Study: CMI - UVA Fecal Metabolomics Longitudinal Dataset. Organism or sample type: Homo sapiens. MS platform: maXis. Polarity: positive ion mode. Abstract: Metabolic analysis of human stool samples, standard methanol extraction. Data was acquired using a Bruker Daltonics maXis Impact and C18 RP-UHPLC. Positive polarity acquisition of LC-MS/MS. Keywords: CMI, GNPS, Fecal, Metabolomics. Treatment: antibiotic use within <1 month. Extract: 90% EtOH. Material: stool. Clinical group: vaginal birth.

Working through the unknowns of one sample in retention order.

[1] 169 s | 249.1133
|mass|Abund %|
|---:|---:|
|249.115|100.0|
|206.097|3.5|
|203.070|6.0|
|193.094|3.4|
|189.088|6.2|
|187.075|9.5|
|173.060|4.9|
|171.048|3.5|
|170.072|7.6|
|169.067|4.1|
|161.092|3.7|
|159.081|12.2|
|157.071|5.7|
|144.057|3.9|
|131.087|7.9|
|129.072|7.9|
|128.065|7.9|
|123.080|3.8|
Ion formula C14H17O4+; adduct and structure open.

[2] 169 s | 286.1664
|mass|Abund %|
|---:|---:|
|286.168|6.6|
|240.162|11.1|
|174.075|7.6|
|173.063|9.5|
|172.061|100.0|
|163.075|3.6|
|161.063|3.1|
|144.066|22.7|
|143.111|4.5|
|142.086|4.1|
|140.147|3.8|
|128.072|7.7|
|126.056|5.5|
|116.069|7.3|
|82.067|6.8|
Ion C14H24NO5+, likely [M+H]+ of C14H23NO5; structure open. This scan alone may not settle the call. Estimated probability 0.75.
Annotated peaks: 126.056 = C6H8NO2+; 142.086 = C7H12NO2+; 144.066 = C6H10NO3+; 172.061 = C7H10NO4+; 240.162 = C13H22NO3+ (loss of CH2O2); 286.168 = C14H24NO5+ (precursor)

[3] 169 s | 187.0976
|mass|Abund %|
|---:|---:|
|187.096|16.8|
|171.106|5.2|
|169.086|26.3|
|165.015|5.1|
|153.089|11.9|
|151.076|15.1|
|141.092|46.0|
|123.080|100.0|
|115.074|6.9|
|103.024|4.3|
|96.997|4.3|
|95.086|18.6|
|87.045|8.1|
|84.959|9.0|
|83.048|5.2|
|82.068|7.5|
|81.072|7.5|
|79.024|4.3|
Ion C9H15O4+, likely [M+H]+ of C9H14O4; structure open. This scan alone may not settle the call. Estimated probability 0.91.
Annotated peaks: 87.045 = C4H7O2+; 95.086 = C7H11+ (loss of C2H4O4); 123.080 = C8H11O+ (loss of CH2O2 + H2O); 141.092 = C8H13O2+ (loss of CH2O2); 151.076 = C9H11O2+ (loss of 2 H2O); 169.086 = C9H13O3+ (loss of H2O); 187.096 = C9H15O4+ (precursor)

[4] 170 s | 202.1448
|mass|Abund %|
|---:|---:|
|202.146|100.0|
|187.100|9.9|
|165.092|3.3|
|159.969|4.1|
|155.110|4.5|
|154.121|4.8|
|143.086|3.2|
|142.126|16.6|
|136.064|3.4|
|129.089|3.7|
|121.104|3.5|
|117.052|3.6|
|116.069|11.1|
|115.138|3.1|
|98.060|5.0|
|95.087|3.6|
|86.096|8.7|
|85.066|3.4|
Ion C10H20NO3+, likely [M+H]+ of C10H19NO3; structure open.

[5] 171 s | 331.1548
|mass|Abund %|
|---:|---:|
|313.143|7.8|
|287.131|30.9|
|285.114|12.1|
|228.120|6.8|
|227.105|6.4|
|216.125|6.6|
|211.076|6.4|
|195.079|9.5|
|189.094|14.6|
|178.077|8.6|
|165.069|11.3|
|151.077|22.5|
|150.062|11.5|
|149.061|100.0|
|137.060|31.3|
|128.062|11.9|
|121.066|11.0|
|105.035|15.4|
Ion formula probably C19H23O5+. This scan alone may not settle the call. Estimated probability 0.81.
Annotated peaks: 121.066 = C8H9O+; 128.062 = C10H8+•; 137.060 = C8H9O2+; 149.061 = C9H9O2+; 151.077 = C9H11O2+; 211.076 = C14H11O2+; 285.114 = C17H17O4+ (loss of C2H6O)

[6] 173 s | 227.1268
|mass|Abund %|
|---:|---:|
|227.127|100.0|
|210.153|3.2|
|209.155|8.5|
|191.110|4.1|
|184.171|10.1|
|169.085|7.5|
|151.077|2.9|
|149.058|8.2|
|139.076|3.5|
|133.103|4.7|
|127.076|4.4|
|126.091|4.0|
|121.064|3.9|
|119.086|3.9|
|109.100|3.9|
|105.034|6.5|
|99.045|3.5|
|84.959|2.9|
Ion formula C10H20NaO4+; adduct and structure open. This ion alone may not settle the call.

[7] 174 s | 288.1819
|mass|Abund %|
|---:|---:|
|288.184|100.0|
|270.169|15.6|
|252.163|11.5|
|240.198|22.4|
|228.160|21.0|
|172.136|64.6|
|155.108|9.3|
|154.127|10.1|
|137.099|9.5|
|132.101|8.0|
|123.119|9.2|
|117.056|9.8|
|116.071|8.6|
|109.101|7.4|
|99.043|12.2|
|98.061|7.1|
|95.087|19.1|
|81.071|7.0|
Ion formula C14H26NO5+; adduct and structure open.

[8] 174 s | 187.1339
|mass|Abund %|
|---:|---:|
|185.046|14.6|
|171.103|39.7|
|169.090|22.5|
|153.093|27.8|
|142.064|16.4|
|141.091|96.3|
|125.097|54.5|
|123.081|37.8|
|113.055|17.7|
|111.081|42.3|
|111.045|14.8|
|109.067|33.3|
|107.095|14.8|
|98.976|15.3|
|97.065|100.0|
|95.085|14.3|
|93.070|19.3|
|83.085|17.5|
Ion C10H19O3+, likely [M+H]+ of C10H18O3; structure open. Estimated probability 0.81.
Annotated peaks: 93.070 = C7H9+ (loss of C3H10O3); 95.085 = C7H11+ (loss of C3H8O3); 97.065 = C6H9O+ (loss of C4H10O2); 111.081 = C7H11O+ (loss of C3H8O2); 123.081 = C8H11O+ (loss of C2H8O2); 125.097 = C8H13O+ (loss of C2H6O2); 141.091 = C8H13O2+ (loss of C2H6O); 171.103 = C9H15O3+ (loss of CH4)

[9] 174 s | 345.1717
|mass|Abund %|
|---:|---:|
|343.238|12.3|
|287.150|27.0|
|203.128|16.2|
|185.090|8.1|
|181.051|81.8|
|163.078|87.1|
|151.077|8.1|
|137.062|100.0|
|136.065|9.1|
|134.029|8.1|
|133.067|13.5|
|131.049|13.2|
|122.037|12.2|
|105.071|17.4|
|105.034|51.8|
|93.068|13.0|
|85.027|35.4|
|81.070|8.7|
Ion formula C20H25O5+; adduct and structure open. Some main peaks are unassigned, so the spectrum may be mixed.

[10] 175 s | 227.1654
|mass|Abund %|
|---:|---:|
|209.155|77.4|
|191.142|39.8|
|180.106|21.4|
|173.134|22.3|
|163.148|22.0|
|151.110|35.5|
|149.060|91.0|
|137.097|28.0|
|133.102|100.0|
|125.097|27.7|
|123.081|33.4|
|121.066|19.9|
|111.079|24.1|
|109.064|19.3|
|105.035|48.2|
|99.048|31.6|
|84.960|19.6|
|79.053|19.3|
Mass differences fit H2O to 209.155, 3 H2O to 173.134, CH2O2 + H2O to 163.148. Low-mass fragments fit 163.148 C12H19+, 137.097 C9H13O+, 125.097 C8H13O+. No formula scored well. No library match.

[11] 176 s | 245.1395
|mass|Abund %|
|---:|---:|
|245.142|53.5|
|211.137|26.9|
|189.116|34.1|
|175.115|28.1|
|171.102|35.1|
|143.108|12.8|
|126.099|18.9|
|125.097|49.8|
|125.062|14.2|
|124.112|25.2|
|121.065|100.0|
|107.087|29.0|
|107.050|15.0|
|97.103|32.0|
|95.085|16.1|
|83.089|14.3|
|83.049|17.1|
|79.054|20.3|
Ion formula probably C12H21O5+. Estimated probability 0.59.
Annotated peaks: 79.054 = C6H7+; 83.049 = C5H7O+; 95.085 = C7H11+; 97.103 = C7H13+; 107.050 = C7H7O+; 107.087 = C8H11+; 121.065 = C8H9O+; 125.097 = C8H13O+; 143.108 = C8H15O2+; 171.102 = C9H15O3+ (loss of C3H6O2); 245.142 = C12H21O5+ (precursor)
Possible structures for C12H20O5 [M+H]+ (probability): [(3R,5S)-2-acetyloxy-5-butan-2-yloxolan-3-yl] acetate, CCC(C)C1CC(OC(C)=O)C(OC(C)=O)O1: 7%; CCC1(C)OC(OC(C)=O)C(OC(C)=O)C1C: 5%; CCC(CC(O)CCC1OC(=O)C1C)OC=O: 5%; not listed: 83%

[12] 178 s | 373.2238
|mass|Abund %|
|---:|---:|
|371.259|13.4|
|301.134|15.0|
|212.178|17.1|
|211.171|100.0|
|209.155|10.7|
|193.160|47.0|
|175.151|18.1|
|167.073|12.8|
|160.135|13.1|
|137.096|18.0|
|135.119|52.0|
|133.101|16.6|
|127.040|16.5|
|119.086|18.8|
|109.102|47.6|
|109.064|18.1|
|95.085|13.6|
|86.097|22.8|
Mass differences fit C6H10O5 to 211.171, C6H12O6 to 193.160. Low-mass fragments fit 133.101 C10H13+, 127.040 C6H7O3+, 119.086 C9H11+, 109.102 C8H13+, 95.085 C7H11+, 86.097 C5H12N+. Often a marker: 86.097 (leucine or isoleucine immonium); isomers are possible. No formula scored well. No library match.

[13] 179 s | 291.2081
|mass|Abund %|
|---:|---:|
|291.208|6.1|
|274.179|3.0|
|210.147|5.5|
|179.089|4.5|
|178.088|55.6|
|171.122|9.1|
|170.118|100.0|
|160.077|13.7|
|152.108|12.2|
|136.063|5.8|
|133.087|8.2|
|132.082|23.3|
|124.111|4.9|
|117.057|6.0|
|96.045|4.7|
Ion formula probably C17H27N2O2+. Estimated probability 0.81.
Annotated peaks: 96.045 = C5H6NO+; 132.082 = C9H10N+; 152.108 = C9H14NO+; 160.077 = C10H10NO+; 170.118 = C9H16NO2+; 178.088 = C10H12NO2+; 291.208 = C17H27N2O2+ (precursor)

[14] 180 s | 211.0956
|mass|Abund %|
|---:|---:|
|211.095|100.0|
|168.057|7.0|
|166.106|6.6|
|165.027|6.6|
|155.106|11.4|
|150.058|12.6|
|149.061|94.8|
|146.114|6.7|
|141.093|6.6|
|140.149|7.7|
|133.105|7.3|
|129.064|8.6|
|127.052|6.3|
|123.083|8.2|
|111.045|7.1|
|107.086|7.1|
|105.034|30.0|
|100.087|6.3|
Ion formula probably C9H16NaO4+. This scan alone may not settle the call.

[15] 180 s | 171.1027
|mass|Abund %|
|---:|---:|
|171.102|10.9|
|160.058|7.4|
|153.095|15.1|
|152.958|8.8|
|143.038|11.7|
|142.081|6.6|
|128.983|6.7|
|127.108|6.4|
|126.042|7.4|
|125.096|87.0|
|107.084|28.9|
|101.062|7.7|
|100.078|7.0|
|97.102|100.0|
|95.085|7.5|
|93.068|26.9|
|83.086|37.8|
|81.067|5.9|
Ion formula C9H15O3+; adduct and structure open. This scan alone may not settle the call. Estimated probability 0.98.
Annotated peaks: 83.086 = C6H11+ (loss of C3H4O3); 95.085 = C7H11+ (loss of C2H4O3); 97.102 = C7H13+ (loss of C2H2O3); 125.096 = C8H13O+ (loss of CH2O2); 171.102 = C9H15O3+ (precursor)
